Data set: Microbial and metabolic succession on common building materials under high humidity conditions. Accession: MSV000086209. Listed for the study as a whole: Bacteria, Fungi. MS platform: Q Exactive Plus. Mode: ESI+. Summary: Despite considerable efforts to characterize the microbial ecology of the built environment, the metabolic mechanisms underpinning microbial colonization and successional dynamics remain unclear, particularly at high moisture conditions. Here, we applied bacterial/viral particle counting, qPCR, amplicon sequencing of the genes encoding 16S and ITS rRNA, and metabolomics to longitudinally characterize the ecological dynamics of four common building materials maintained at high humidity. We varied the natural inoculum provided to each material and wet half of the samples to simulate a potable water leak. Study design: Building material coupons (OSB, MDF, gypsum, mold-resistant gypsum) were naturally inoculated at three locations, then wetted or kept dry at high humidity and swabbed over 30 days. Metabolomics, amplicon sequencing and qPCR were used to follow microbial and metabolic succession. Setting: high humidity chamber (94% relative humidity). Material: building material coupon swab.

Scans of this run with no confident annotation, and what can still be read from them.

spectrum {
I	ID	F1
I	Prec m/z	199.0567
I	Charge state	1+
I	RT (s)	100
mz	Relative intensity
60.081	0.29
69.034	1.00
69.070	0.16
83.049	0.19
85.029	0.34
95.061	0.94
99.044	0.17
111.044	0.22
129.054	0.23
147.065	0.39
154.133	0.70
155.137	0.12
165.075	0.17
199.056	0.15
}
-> Tentative composition C7H12NaO5+. This ion alone may not settle the call. Confidence 0.56.
Annotated peaks: 69.034: C4H5O+; 69.070: C5H9+; 83.049: C5H7O+; 85.029: C4H5O2+; 99.044: C5H7O2+; 111.044: C6H7O2+ loss of CH5NaO3; 129.054: C6H9O3+ loss of CH3NaO2; 147.065: C6H11O4+ loss of CHNaO; 199.056: C7H12NaO5+ (precursor)

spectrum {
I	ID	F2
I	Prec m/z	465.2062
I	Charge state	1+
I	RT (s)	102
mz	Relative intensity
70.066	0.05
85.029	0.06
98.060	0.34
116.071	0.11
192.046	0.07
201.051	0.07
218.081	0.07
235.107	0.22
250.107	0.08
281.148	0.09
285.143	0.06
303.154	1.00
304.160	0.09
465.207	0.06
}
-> [M+H]+ of C19H32N2O11; a weak lead is COC1=C(NC(CCC(N)=O)COC2OC(CO)C(O)C(O)C2O)CC(O)(CO)CC1=O or something close to it. Confidence 0.51.
Annotated peaks: 70.066: C4H8N+; 85.029: C4H5O2+; 98.060: C5H8NO+; 116.071: C5H10NO2+; 201.051: C7H9N2O5+; 218.081: C12H12NO3+; 235.107: C12H15N2O3+; 250.107: C13H16NO4+; 281.148: C14H21N2O4+; 303.154: C13H23N2O6+; 465.207: C19H33N2O11+ (precursor)
Candidates for C19H32N2O11 [M+H]+, with the chance of each: COC1=C(NC(CCC(N)=O)COC2OC(CO)C(O)C(O)C2O)CC(O)(CO)CC1=O: 26%; COC1=C(NC(CCC(N)=O)COC2C(CO)OC(O)C(O)C2O)CC(O)(CO)CC1=O: 13%; not listed: 61%

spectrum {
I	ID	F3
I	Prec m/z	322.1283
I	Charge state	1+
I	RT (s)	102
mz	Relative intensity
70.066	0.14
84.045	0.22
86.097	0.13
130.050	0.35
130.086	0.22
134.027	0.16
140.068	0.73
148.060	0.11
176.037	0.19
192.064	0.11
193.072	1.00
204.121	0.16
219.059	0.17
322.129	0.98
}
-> [M+H]+ of C17H15N5O2; probably 11S-(-)-penilloid A, O=C1NC(Cc2c[nH]c3ccccc23)C(=O)NC1=Cc1cnc[nH]1 or a near isomer.

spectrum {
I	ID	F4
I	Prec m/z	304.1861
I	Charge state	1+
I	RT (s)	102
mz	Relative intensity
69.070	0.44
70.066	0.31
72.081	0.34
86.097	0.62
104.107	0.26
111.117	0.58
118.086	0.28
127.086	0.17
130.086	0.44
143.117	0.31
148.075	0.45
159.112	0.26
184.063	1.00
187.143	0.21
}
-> Small ions: 130.086 C6H12NO2+, 127.086 C6H11N2O+, 118.086 C5H12NO2+, 111.117 C8H15+, 104.107 C5H14NO+, 86.097 C5H12N+, 72.081 C4H10N+, 70.066 C4H8N+, 69.070 C5H9+. Commonly read as 104.107 (choline), 86.097 (leucine or isoleucine immonium), 70.066 (proline immonium), though other structures fit. No confident formula. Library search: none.

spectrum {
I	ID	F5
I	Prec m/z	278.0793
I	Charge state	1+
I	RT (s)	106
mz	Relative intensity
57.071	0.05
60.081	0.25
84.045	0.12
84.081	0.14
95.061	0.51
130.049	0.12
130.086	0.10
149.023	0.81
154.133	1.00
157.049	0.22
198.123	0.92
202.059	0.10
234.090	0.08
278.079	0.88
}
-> Mass differences fit SO3 to 198.123. Formula candidates: C9H16N3O5S+ (score 0.89, explains 92%). If right, neutral C9H15N3O5S, [M+H]+. Assuming C9H16N3O5S+: fragment formulas: 234.090 C8H16N3O3S+, 198.123 C9H16N3O2+, 157.049 C7H9O4+, 154.133 C8H16N3+, 149.023 C8H5O3+, 130.086 C6H12NO2+, 130.049 C5H8NO3+, 95.061 C5H7N2+, 84.081 C5H10N+, 84.045 C4H6NO+, 60.081 C3H10N+, 57.071 C4H9+. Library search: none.

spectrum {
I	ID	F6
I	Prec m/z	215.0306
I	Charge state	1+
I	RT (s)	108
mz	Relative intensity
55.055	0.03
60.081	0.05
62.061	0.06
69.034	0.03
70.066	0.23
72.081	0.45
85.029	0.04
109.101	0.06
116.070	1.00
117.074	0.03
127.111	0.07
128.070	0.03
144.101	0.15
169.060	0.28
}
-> No confident formula. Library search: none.

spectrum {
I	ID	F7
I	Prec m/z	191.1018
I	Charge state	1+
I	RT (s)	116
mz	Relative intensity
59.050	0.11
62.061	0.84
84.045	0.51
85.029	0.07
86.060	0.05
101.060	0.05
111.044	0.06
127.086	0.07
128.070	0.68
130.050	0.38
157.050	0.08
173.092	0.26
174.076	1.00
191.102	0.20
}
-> Tentatively n5-(2-hydroxyethyl)-l-glutamine, NC(CCC(=O)NCCO)C(=O)O (C7H14N2O4, [M+H]+). Class: Carboxylic acids and derivatives. Confidence 0.63.
Annotated peaks: 59.050: C3H7O+; 62.061: C2H8NO+; 84.045: C4H6NO+; 85.029: C4H5O2+; 86.060: C4H8NO+; 101.060: C5H9O2+ loss of C2H6N2O2; 111.044: C6H7O2+ loss of CH8N2O2; 127.086: C6H11N2O+ loss of CH2O2 + H2O; 128.070: C6H10NO2+ loss of CH5NO2; 130.050: C5H8NO3+ loss of C2H7NO; 173.092: C7H13N2O3+ loss of H2O; 174.076: C7H12NO4+ loss of NH3; 191.102: C7H15N2O4+ (precursor)
Candidates for C7H14N2O4 [M+H]+, with the chance of each: n5-(2-hydroxyethyl)-l-glutamine, NC(CCC(=O)NCCO)C(=O)O: 63%; 2-amino-5-(2-aminoethoxy)-5-oxopentanoic acid, NCCOC(=O)CCC(N)C(=O)O: 12%; not listed: 25%

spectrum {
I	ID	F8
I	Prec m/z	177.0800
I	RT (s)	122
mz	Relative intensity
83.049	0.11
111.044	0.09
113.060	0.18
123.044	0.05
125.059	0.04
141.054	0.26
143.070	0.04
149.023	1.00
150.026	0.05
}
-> Small ions: 123.044 C7H7O2+, 111.044 C6H7O2+, 83.049 C5H7O+. No confident formula. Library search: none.

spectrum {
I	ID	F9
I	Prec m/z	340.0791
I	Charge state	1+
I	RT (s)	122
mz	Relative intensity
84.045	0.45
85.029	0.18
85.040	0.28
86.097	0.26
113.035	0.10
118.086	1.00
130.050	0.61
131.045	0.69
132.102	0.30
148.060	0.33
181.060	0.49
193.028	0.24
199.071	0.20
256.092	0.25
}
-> Formula candidates: C10H18N3O8S+ (score 0.60, explains 100%). If right, neutral C10H17N3O8S, [M+H]+. Assuming C10H18N3O8S+: assigned ions: 256.092 C10H14N3O5+, 199.071 C8H11N2O4+, 193.028 C5H9N2O4S+, 181.060 C8H9N2O3+, 148.060 C5H10NO4+, 132.102 C6H14NO2+, 131.045 C4H7N2O3+, 130.050 C5H8NO3+, 118.086 C5H12NO2+, 113.035 C4H5N2O2+, 86.097 C5H12N+, 85.040 C3H5N2O+, 85.029 C4H5O2+, 84.045 C4H6NO+. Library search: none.

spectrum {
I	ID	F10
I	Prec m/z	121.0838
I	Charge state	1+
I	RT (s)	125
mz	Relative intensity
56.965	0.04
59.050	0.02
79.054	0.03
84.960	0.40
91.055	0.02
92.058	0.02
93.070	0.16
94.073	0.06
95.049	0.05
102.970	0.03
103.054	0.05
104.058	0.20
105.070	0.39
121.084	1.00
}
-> Mass differences fit NH3 to 104.058. No confident formula. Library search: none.

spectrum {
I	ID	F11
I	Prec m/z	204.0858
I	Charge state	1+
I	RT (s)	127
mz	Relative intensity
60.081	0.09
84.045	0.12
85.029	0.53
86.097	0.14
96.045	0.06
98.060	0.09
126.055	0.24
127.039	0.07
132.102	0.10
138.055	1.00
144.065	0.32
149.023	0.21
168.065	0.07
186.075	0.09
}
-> Tentatively N-acetylglucosamine, CC(=O)NC1C(O)OC(CO)C(O)C1O (C8H15NO6, [M+H-H2O]+). Class: Organooxygen compounds. Confidence 0.55.
Annotated peaks: 60.081: C3H10N+; 84.045: C4H6NO+; 85.029: C4H5O2+; 86.097: C5H12N+; 96.045: C5H6NO+; 98.060: C5H8NO+; 126.055: C6H8NO2+ loss of C2H6O3; 127.039: C6H7O3+ loss of C2H7NO2; 132.102: C6H14NO2+ loss of C2O3; 138.055: C7H8NO2+ loss of CH6O3; 144.065: C6H10NO3+ loss of C2H4O2; 168.065: C8H10NO3+ loss of 2 H2O; 186.075: C8H12NO4+ loss of H2O
Candidates, with the chance of each: N-acetylglucosamine, CC(=O)NC1C(O)OC(CO)C(O)C1O as [M+H-H2O]+: 55%; N-Acetyl-glucopyranosylamine, CC(=O)NC1OC(CO)C(O)C(O)C1O as [M+H-H2O]+: 9%; CC1=NC2C(O1)OC(CO)C(O)C2O as [M+H]+: 3%; not listed: 33%

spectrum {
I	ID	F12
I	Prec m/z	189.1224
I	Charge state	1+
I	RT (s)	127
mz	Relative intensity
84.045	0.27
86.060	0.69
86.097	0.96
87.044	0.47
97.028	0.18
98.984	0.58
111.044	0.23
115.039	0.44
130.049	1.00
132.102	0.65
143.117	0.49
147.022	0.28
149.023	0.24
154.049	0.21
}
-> C8H17N2O3+; most likely C8H16N2O3 as [M+H]+. No structure assigned. Confidence 0.87.
Annotated peaks: 84.045: C4H6NO+; 86.060: C4H8NO+; 86.097: C5H12N+; 87.044: C4H7O2+; 97.028: C5H5O2+ loss of C3H12N2O; 111.044: C6H7O2+ loss of C2H10N2O; 115.039: C5H7O3+ loss of C3H10N2; 130.049: C5H8NO3+ loss of C3H9N; 132.102: C6H14NO2+ loss of C2H3NO; 143.117: C7H15N2O+ loss of CH2O2

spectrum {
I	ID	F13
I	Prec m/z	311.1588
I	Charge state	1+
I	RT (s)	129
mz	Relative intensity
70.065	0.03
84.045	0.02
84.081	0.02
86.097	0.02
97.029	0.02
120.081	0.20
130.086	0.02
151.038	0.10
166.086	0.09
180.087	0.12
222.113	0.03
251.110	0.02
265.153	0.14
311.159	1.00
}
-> C15H23N2O5+; most likely C15H22N2O5 as [M+H]+. No structure assigned. Class: Carboxylic acids and derivatives. Confidence 0.80.
Annotated peaks: 70.065: C4H8N+; 84.045: C4H6NO+; 84.081: C5H10N+; 86.097: C5H12N+; 97.029: C5H5O2+; 120.081: C8H10N+; 130.086: C6H12NO2+; 151.038: C8H7O3+; 166.086: C9H12NO2+; 180.087: C6H14NO5+; 222.113: C12H16NO3+ loss of C3H7NO2; 311.159: C15H23N2O5+ (precursor)

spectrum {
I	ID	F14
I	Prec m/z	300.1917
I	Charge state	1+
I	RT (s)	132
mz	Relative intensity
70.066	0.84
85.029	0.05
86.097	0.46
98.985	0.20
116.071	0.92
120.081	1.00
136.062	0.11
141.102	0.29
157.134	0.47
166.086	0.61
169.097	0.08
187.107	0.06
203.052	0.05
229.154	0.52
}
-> Small ions: 169.097 C8H13N2O2+, 157.134 C8H17N2O+, 141.102 C7H13N2O+, 136.062 C5H6N5+, 120.081 C8H10N+, 116.071 C5H10NO2+, 86.097 C5H12N+, 85.029 C4H5O2+, 70.066 C4H8N+. Commonly read as 120.081 (phenylalanine immonium), 86.097 (leucine or isoleucine immonium), 70.066 (proline immonium), though other structures fit. Formula candidates: C12H31NO5P+ (score 0.32, explains 51%); C14H26N3O4+ (score 0.08, explains 83%). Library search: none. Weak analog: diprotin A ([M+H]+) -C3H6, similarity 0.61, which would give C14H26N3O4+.

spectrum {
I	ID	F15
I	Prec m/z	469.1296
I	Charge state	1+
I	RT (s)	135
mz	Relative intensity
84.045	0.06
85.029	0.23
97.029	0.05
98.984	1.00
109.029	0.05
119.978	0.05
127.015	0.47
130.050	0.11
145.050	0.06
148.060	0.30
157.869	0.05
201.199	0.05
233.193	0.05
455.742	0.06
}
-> Small ions: 130.050 C5H8NO3+, 109.029 C6H5O2+, 97.029 C5H5O2+, 85.029 C4H5O2+, 84.045 C4H6NO+. No confident formula. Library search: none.

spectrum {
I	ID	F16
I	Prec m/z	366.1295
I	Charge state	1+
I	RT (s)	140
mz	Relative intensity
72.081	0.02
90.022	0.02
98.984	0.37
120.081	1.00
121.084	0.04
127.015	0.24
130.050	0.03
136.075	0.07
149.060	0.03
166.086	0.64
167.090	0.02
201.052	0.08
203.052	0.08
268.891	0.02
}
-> Small ions: 136.075 C8H10NO+, 120.081 C8H10N+. Commonly read as 120.081 (phenylalanine immonium), though other structures fit. Formula candidates: C19H21NNaO5+ (score 0.23, explains 77%). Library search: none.

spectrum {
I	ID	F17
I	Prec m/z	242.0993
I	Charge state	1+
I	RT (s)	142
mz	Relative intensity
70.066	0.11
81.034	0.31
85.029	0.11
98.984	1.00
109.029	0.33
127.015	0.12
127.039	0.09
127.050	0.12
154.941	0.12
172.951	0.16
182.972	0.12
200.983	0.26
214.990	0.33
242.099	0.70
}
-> [M+Na]+ of C9H17NO5, probably pantothenic acid, CC(C)(CO)C(O)C(=O)NCCC(=O)O. This ion alone may not settle the call. Confidence 0.71.
Annotated peaks: 70.066: C4H8N+; 81.034: C5H5O+; 85.029: C4H5O2+; 109.029: C6H5O2+; 127.039: C6H7O3+; 242.099: C9H17NNaO5+ (precursor)

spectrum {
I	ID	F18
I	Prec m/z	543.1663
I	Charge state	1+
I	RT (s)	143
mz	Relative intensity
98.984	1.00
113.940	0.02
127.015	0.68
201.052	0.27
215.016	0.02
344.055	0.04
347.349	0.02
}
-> Formula candidates: C22H32NaO14+ (score 0.78, explains 86%). If right, neutral C22H32O14, [M+Na]+. Assuming C22H32NaO14+: assigned ions: 201.052 C10H10NaO3+, 127.015 C7H4NaO+. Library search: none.

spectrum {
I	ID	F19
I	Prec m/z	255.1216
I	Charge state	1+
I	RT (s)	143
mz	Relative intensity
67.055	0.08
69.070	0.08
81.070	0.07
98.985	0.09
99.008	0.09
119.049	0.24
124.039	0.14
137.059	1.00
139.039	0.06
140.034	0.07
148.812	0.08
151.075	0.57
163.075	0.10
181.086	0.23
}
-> Tentative composition C13H19O5+. Confidence 0.61.
Annotated peaks: 67.055: C5H7+; 69.070: C5H9+; 81.070: C6H9+; 99.008: C4H3O3+; 119.049: C8H7O+; 137.059: C8H9O2+; 139.039: C7H7O3+; 151.075: C9H11O2+; 163.075: C10H11O2+ loss of C3H8O3; 181.086: C10H13O3+ loss of C3H6O2

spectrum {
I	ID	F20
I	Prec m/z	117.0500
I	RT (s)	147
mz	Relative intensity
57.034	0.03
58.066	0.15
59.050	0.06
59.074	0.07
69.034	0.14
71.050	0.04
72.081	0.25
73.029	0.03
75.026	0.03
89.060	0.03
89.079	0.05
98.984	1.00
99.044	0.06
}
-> Small ions: 58.066 C3H8N+. No confident formula. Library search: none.

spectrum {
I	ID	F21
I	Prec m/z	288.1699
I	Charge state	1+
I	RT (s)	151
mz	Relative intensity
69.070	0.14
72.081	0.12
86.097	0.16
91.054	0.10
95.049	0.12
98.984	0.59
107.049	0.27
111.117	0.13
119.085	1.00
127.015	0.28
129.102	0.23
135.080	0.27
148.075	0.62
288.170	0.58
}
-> Small ions: 135.080 C9H11O+, 119.085 C9H11+, 111.117 C8H15+, 107.049 C7H7O+, 95.049 C6H7O+, 91.054 C7H7+, 86.097 C5H12N+, 72.081 C4H10N+, 69.070 C5H9+. Commonly read as 86.097 (leucine or isoleucine immonium), though other structures fit. No confident formula. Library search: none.

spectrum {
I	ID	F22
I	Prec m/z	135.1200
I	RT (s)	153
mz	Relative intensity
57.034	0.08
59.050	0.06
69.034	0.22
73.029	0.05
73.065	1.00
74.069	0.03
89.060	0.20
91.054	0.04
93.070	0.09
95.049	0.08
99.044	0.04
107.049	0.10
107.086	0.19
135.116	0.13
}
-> No confident formula. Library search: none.

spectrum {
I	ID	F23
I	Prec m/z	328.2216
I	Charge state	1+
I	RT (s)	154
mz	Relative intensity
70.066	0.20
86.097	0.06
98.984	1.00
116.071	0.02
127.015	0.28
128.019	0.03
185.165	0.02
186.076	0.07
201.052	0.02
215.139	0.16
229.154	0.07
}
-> C16H30N3O4+; most likely C16H29N3O4 as [M+H]+. No structure assigned. Some main peaks are unassigned, so the spectrum may be mixed.

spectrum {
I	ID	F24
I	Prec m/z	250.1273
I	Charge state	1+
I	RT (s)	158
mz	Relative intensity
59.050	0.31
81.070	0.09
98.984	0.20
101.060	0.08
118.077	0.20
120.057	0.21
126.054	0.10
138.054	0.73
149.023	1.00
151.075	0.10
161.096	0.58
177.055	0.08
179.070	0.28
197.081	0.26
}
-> C10H20NO6+; most likely C10H19NO6 as [M+H]+. No structure assigned. Class: Organooxygen compounds. Confidence 0.76.
Annotated peaks: 59.050: C3H7O+; 81.070: C6H9+; 101.060: C5H9O2+; 118.077: C9H10+•; 120.057: C8H8O+•; 126.054: C6H8NO2+; 138.054: C7H8NO2+; 151.075: C9H11O2+ loss of CH9NO4; 179.070: C10H11O3+ loss of H9NO3; 197.081: C10H13O4+ loss of 2 H2O + NH3

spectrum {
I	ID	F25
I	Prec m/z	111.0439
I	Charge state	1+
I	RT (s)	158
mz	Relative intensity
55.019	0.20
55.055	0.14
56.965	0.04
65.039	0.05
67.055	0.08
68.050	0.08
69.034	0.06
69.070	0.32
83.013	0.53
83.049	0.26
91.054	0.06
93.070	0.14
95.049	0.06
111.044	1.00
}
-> Tentative composition C6H7O2+. Confidence 0.81.
Annotated peaks: 55.019: C3H3O+ loss of C3H4O; 55.055: C4H7+ loss of C2O2; 65.039: C5H5+ loss of CH2O2; 67.055: C5H7+ loss of CO2; 69.034: C4H5O+ loss of C2H2O; 83.013: C4H3O2+ loss of C2H4; 83.049: C5H7O+ loss of CO; 111.044: C6H7O2+ (precursor)

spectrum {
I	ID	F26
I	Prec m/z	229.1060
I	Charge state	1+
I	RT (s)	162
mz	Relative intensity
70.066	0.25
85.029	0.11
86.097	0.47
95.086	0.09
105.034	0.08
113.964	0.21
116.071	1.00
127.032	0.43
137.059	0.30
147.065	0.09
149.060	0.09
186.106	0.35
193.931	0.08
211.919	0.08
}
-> Small ions: 95.086 C7H11+, 86.097 C5H12N+, 85.029 C4H5O2+, 70.066 C4H8N+. Commonly read as 86.097 (leucine or isoleucine immonium), 70.066 (proline immonium), though other structures fit. No confident formula. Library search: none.

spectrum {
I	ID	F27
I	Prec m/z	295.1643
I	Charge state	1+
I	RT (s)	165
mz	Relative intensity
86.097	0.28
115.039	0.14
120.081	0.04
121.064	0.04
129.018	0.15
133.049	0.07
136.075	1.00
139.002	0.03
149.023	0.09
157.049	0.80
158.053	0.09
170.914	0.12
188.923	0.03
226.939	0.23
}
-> Tentative composition C15H23N2O4+. Confidence 0.57.
Annotated peaks: 86.097: C5H12N+; 115.039: C5H7O3+; 120.081: C8H10N+; 129.018: C5H5O4+; 133.049: C5H9O4+; 136.075: C8H10NO+; 149.023: C8H5O3+; 157.049: C7H9O4+
Candidates for C15H22N2O4 [M+H]+, with the chance of each: H-Tyr-Ile-OH, CCC(C)C(NC(=O)C(N)Cc1ccc(O)cc1)C(=O)O: 10%; H-Tyr-Leu-OH, CC(C)CC(NC(=O)C(N)Cc1ccc(O)cc1)C(=O)O: 9%; not listed: 81%

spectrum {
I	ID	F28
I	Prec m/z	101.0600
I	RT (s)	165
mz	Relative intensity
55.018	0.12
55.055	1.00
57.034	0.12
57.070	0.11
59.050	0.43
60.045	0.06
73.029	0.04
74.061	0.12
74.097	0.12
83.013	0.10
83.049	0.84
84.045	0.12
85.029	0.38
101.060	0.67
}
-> Mass differences fit H2O to 83.049, C2H2O to 59.050, CH2O2 to 55.055, C2H6O to 55.018. Small ions: 85.029 C4H5O2+, 83.049 C5H7O+, 60.045 C2H6NO+, 59.050 C3H7O+, 57.070 C4H9+, 57.034 C3H5O+, 55.055 C4H7+, 55.018 C3H3O+. No confident formula. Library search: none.

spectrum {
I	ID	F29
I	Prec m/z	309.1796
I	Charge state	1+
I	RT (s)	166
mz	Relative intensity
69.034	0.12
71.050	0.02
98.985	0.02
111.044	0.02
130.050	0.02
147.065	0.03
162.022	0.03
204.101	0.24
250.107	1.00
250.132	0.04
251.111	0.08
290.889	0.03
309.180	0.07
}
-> C16H25N2O4+; most likely C16H25N2O4 as [M]+. No structure assigned. Confidence 0.73.
Annotated peaks: 69.034: C4H5O+; 204.101: C12H14NO2+; 250.107: C13H16NO4+ loss of C3H9N; 309.180: C16H25N2O4+ (precursor)
Candidates for C16H25N2O4 [M]+, with the chance of each: C[N+](C)(C)CCCC(=O)NC(Cc1ccc(O)cc1)C(=O)O (in silico): 12%; C[N+](C)(C)CC(O)CC(=O)NC(Cc1ccccc1)C(=O)O (in silico): 10%; not listed: 78%
